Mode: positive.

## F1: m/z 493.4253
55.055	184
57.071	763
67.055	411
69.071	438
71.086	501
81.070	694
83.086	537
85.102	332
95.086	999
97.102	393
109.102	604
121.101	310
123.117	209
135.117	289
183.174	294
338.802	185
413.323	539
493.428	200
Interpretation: By mass alone: 135.117 C10H15+, 123.117 C9H15+, 121.101 C9H13+, 109.102 C8H13+, 97.102 C7H13+, 95.086 C7H11+, 85.102 C6H13+, 83.086 C6H11+, 81.070 C6H9+, 71.086 C5H11+, 69.071 C5H9+, 67.055 C5H7+. Elutes at 2987 s.

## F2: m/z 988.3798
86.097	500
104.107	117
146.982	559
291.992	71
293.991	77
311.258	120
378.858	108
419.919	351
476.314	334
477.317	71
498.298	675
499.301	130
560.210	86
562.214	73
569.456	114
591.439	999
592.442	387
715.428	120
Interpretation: By mass alone: 104.107 C5H14NO+, 86.097 C5H12N+. Elutes at 2992 s.

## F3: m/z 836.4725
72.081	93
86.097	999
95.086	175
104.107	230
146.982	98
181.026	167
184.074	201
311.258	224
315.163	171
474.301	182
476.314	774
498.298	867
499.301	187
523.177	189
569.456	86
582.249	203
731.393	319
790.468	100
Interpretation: Mass differences fit CH2O2 to 790.468. By mass alone: 104.107 C5H14NO+, 95.086 C7H11+, 86.097 C5H12N+, 72.081 C4H10N+. Often a marker: 104.107 (choline); isomers are possible. Elutes at 2992 s.

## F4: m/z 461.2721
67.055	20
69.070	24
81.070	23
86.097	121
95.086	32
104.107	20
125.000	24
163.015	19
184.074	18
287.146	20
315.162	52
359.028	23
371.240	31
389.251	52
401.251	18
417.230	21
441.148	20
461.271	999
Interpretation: By mass alone: 104.107 C5H14NO+, 95.086 C7H11+, 86.097 C5H12N+, 81.070 C6H9+, 69.070 C5H9+, 67.055 C5H7+. Often a marker: 104.107 (choline); isomers are possible. Elutes at 2997 s.

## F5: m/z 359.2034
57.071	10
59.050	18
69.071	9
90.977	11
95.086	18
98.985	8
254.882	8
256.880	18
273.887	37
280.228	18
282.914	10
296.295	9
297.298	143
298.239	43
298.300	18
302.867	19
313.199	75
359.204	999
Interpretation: Mass differences fit CH2O2 to 313.199. By mass alone: 95.086 C7H11+, 69.071 C5H9+, 59.050 C3H7O+, 57.071 C4H9+. Elutes at 3003 s.

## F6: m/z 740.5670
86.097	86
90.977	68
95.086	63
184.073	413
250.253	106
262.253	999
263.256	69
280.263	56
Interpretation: By mass alone: 95.086 C7H11+, 86.097 C5H12N+. Elutes at 3012 s.

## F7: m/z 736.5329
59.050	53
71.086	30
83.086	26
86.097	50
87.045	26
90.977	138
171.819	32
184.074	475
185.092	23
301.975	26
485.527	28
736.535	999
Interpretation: By mass alone: 87.045 C4H7O2+, 86.097 C5H12N+, 83.086 C6H11+, 71.086 C5H11+, 59.050 C3H7O+. Elutes at 3040 s.

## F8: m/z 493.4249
55.055	205	C4H7+
57.071	845	C4H9+
67.055	452	C5H7+
69.071	489	C5H9+
71.086	557	C5H11+
81.070	670	C6H9+
83.086	543	C6H11+
85.102	446	C6H13+
93.070	143	C7H9+
95.086	999	C7H11+
97.102	400	C7H13+
109.101	613	C8H13+
121.101	411	C9H13+
123.117	254	C9H15+
135.117	315	C10H15+
183.174	280	C12H23O+
413.323	408
493.427	318	C31H57O4+ precursor
Interpretation: Tentative composition C31H57O4+. Elutes at 3044 s.

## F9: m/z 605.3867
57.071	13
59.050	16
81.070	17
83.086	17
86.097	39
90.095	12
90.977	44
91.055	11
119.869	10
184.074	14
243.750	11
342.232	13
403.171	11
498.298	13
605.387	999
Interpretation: By mass alone: 91.055 C7H7+, 86.097 C5H12N+, 83.086 C6H11+, 81.070 C6H9+, 59.050 C3H7O+. Often a marker: 91.055 (benzyl or tropylium); isomers are possible. Elutes at 3047 s.

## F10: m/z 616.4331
57.034	109	C3H5O+
59.050	999	C3H7O+
67.055	99	C5H7+
81.071	269	C6H9+
83.086	83	C6H11+
89.060	158
90.977	102
95.086	201	C7H11+
101.060	48	C5H9O2+
107.086	110	C8H11+
117.091	200	C6H13O2+
121.101	57	C9H13+
163.148	58	C12H19+
175.133	45	C9H19O3+
255.195	943	C15H27O3+
256.199	93
264.270	103	C18H34N+
362.245	162
Interpretation: Tentatively the lipid PE 28:1 (C33H64NO8P, [M+H-H2O]+). This ion alone may not settle the call. Estimated probability 0.56. Elutes at 3048 s.

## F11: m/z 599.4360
57.034	48	C3H5O+
59.050	999	C3H7O+
89.060	93	C4H9O2+
90.977	101
101.060	184	C5H9O2+
115.076	50	C6H11O2+
117.091	191	C6H13O2+
Interpretation: [M+H]+ of C30H62O11; a weak lead is CC(O)COC(C)COC(C)COC(C)COC(C)COCC(C)OCC(C)OCC(C)OCC(C)OCC(C)O or something close to it. Class: Organooxygen compounds. Estimated probability 0.52. Elutes at 3057 s.
Structure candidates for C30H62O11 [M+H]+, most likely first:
- PPG (10), CC(O)COC(C)COC(C)COC(C)COC(C)COC(C)COC(C)COC(C)COC(C)COC(C)CO (30%)
- CC(O)COC(C)COC(C)COC(C)COC(C)COCC(C)OCC(C)OCC(C)OCC(C)OCC(C)O (13%)
- other (57%)

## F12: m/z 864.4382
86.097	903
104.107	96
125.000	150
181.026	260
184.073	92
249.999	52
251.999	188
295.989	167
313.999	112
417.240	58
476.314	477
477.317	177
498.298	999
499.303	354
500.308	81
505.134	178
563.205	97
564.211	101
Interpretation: By mass alone: 104.107 C5H14NO+, 86.097 C5H12N+. Elutes at 3062 s.

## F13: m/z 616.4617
57.034	157	C3H5O+
57.071	59	C4H9+
59.050	999	C3H7O+
69.070	69	C5H9+
81.070	154	C6H9+
83.086	71	C6H11+
89.060	135	C4H9O2+
90.977	67
93.070	63	C7H9+
95.086	136	C7H11+
99.081	61	C6H11O+
117.092	287	C6H13O2+
121.101	104	C9H13+
163.148	56	C12H19+
175.133	61	C9H19O3+
255.196	944	C15H27O3+
362.245	122
435.871	64
Interpretation: [M+NH4]+ of C30H62O11; a weak lead is PPG (10), CC(O)COC(C)COC(C)COC(C)COC(C)COC(C)COC(C)COC(C)COC(C)COC(C)CO or something close to it. Estimated probability 0.51. Elutes at 3077 s.
Structure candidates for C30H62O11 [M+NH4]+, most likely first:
- PPG (10), CC(O)COC(C)COC(C)COC(C)COC(C)COC(C)COC(C)COC(C)COC(C)COC(C)CO (13%)
- other (87%)

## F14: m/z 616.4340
55.055	55	C4H7+
57.034	137	C3H5O+
59.050	953	C3H7O+
67.055	62	C5H7+
69.070	62	C5H9+
80.948	60
81.070	169	C6H9+
89.060	73
90.977	164
95.086	182	C7H11+
107.086	103	C8H11+
115.075	54	C6H11O2+
117.091	285	C6H13O2+
121.102	60	C9H13+
255.196	999	C15H27O3+
256.201	109
264.269	134	C18H34N+
362.245	163	C22H34O4+•
Interpretation: Tentatively the lipid PE 28:1 (C33H64NO8P, [M+H-H2O]+). This ion alone may not settle the call. Estimated probability 0.56. Elutes at 3082 s.

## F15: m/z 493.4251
55.055	168	C4H7+
57.071	726	C4H9+
67.055	376	C5H7+
69.071	384	C5H9+
71.086	484	C5H11+
81.070	646	C6H9+
83.086	582	C6H11+
85.102	383	C6H13+
95.086	999	C7H11+
97.102	370	C7H13+
109.102	532	C8H13+
121.101	292	C9H13+
123.117	233	C9H15+
135.117	258	C10H15+
183.174	282	C12H23O+
338.801	190
413.324	264
493.427	250	C31H57O4+ precursor
Interpretation: Tentative composition C31H57O4+. Elutes at 3083 s.

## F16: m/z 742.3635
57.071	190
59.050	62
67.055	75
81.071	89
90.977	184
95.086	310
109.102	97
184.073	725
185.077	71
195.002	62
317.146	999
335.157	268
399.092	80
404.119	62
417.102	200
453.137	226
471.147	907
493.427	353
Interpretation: By mass alone: 109.102 C8H13+, 95.086 C7H11+, 81.071 C6H9+, 67.055 C5H7+. Elutes at 3105 s.

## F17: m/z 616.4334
57.034	63	C3H5O+
59.050	999	C3H7O+
67.055	56	C5H7+
81.070	251	C6H9+
89.060	67
90.977	114
95.086	150	C7H11+
97.102	68	C7H13+
109.101	57	C8H13+
115.076	66	C6H11O2+
117.092	350	C6H13O2+
121.102	125	C9H13+
163.148	52	C12H19+
248.237	65	C17H30N+
255.195	753
264.268	59	C18H34N+
314.163	374
362.246	163	C18H37NO4P+
Interpretation: Tentatively the lipid PE 28:1 (C33H64NO8P, [M+H-H2O]+). This ion alone may not settle the call. Estimated probability 0.57. Elutes at 3108 s.

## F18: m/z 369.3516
57.071	333	C4H9+
59.050	505
71.086	281	C5H11+
81.070	403	C6H9+
83.086	398	C6H11+
95.086	564	C7H11+
97.102	288	C7H13+
101.060	377
109.102	450	C8H13+
135.117	403	C10H15+
149.133	467	C11H17+
161.133	356	C12H17+
189.165	282	C14H21+ (C13H24 lost)
203.180	328	C15H23+ (C12H22 lost)
215.179	474
274.872	326
342.797	765
369.351	999	C27H45+ precursor
Interpretation: Composition C27H45+; not identified further. Class: Steroids and steroid derivatives. Estimated probability 1.00. Elutes at 3113 s.
Structure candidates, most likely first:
- Cholesterol, CC(C)CCCC(C)C1CCC2C3CC=C4CC(O)CCC4(C)C3CCC12C as [M+H-H2O]+ (12%)
- CCCCCCC(C)C1CCC2C3CC=C4CC(O)CCC4(C)C3CCC12C as [M+H-H2O]+ (9%)
- 5beta-cholestane-3alpha,7alpha-diol, CC(C)CCCC(C)C1CCC2C3C(O)CC4CC(O)CCC4(C)C3CCC12C as [M+H-2H2O]+ (9%)
- 5-beta-cholestan-3-beta,6-beta-diol, CC(C)CCCC(C)C1CCC2C3CC(O)C4CC(O)CCC4(C)C3CCC12C as [M+H-2H2O]+ (5%)
- CC(CCC(C)(C)C)C1CCC2C3CC=C4CC(O)CCC4(C)C3CCC12C as [M+H-H2O]+ (5%)
- other (60%)

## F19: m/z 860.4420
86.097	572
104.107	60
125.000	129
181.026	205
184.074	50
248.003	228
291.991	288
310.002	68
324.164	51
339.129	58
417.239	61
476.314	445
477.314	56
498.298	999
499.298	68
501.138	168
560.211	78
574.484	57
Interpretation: By mass alone: 104.107 C5H14NO+, 86.097 C5H12N+. Elutes at 3126 s.

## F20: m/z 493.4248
55.055	175	C4H7+
57.071	892	C4H9+
67.055	382	C5H7+
69.071	391	C5H9+
71.086	557	C5H11+
81.070	716	C6H9+
83.086	531	C6H11+
85.102	375	C6H13+
95.086	999	C7H11+
97.102	386	C7H13+
109.102	612	C8H13+
121.101	275	C9H13+
123.117	239	C9H15+
135.117	287	C10H15+
183.175	343	C12H23O+
340.800	178
413.323	447
493.426	254	C31H57O4+ precursor
Interpretation: Tentative composition C31H57O4+. Elutes at 3151 s.

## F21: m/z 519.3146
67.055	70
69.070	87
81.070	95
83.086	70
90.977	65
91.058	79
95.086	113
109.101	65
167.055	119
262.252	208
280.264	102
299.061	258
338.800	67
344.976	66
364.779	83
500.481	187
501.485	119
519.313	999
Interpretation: Likely siloxane background ion. This scan alone may not settle the call. Estimated probability 0.93. Elutes at 3171 s.

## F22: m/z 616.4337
57.034	152	C3H5O+
59.050	660	C3H7O+
67.055	86	C5H7+
69.070	83	C5H9+
81.070	188	C6H9+
83.086	149	C6H11+
89.060	105
90.977	71
95.086	175	C7H11+
97.102	44	C7H13+
107.086	94	C8H11+
117.091	225	C6H13O2+
121.101	121	C9H13+
163.148	97	C12H19+
255.195	999	C15H27O3+
264.269	81	C18H34N+
362.247	124	C18H37NO4P+
Interpretation: Tentatively the lipid PE 28:1 (C33H64NO8P, [M+H-H2O]+). This ion alone may not settle the call. Estimated probability 0.57. Elutes at 3172 s.

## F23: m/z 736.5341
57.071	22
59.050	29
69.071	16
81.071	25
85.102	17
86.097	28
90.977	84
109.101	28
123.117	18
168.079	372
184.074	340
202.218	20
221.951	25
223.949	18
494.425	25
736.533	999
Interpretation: By mass alone: 109.101 C8H13+, 86.097 C5H12N+, 81.071 C6H9+. Elutes at 3174 s.

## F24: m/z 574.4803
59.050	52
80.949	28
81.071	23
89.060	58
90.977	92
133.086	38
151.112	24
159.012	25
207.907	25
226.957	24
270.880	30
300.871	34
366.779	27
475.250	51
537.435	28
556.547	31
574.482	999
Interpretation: By mass alone: 151.112 C10H15O+, 133.086 C6H13O3+, 89.060 C4H9O2+, 81.071 C6H9+, 59.050 C3H7O+. Often a marker: 133.086 (polyethylene glycol unit), 89.060 (polyethylene glycol unit); isomers are possible. Elutes at 3181 s.

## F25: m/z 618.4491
57.071	132	C4H9+
59.050	295	C3H7O+
71.086	56	C5H11+
81.070	72	C6H9+
83.086	119	C6H11+
85.102	128	C6H13+
89.060	55
90.977	67
95.086	204	C7H11+
109.102	65	C8H13+
117.091	55	C6H13O2+
201.185	53	C12H25O2+
236.237	166	C16H30N+
257.211	999
258.215	59
264.268	62
362.246	203	C18H37NO4P+
519.312	120
Interpretation: Composition C33H65NO7P+; not identified further. Class: Glycerophospholipids. Estimated probability 0.94. Elutes at 3188 s.

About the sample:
Source: Vulcanidas insolatus
Acquired on: Q Exactive
Preparation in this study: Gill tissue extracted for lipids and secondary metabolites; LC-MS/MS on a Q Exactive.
Material: gill tissue
Data set: Bathymodiolus comp
